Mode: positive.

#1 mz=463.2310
mid-size peaks (5-20%): 131.0839 159.0796 [C11H11O+] 161.0965 [C11H13O+] 171.0794 [C12H11O+] 173.0965 [C12H13O+] 174.1011 175.1189 203.0397 237.0844 247.0947 [C14H15O4+] 259.0539 | big peaks (above 20% of base peak): 107.0493 [C7H7O+] 131.0491 [C9H7O+] 133.0673 147.0850 173.0588 [C11H9O2+] 195.0829 197.0555 213.1293 233.0800 [C13H13O4+] 349.1775 [C23H25O3+] 461.2555
Annotation?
Tentatively OCC1OC(OC(CCCCc2ccc(O)cc2)CCc2ccc(O)cc2)C(O)C(O)C1O or a related isomer (C25H34O8, [M+H]+). Confidence 0.58. Eluted at 266 s.
Ranked candidates for C25H34O8 [M+H]+: OCC1OC(OC(CCCCc2ccc(O)cc2)CCc2ccc(O)cc2)C(O)C(O)C1O, p=0.31 | none of these, p=0.69

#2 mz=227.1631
mid-size peaks (5-20%): 77.0407 93.0695 [C7H9+] 95.0493 [C6H7O+] 95.0877 97.0626 109.0625 121.1007 [C9H13+] 123.1168 [C9H15+] 202.0139 | big peaks (above 20% of base peak): 91.0547 [C7H7+] 105.0336 [C7H5O+] 105.0703 [C8H9+] 107.0855 [C8H11+] 109.1004 [C8H13+] 121.0291 123.0792 [C8H11O+] 131.0862 133.1007 [C10H13+ (loss of C3H10O3)] 149.0605 151.1123 [C10H15O+ (loss of C3H8O2)] 181.0475 215.0222
What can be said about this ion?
Ion formula probably C13H23O3+. Confidence 0.84. Eluted at 214 s.

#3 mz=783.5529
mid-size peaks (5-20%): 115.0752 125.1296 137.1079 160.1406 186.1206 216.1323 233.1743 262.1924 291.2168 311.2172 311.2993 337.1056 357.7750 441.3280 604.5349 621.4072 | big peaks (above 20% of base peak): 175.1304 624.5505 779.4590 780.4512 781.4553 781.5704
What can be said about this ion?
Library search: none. No formula scored well. By mass alone: 115.0752 C6H11O2+. Eluted at 593 s.

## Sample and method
Source: Homo sapiens
Mass spectrometer: maXis
Study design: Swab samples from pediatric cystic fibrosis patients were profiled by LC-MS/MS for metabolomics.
Clinical group: pediatric cystic fibrosis
Method: maXis LC-MS/MS
Data set: Pediatric CF samples
Repository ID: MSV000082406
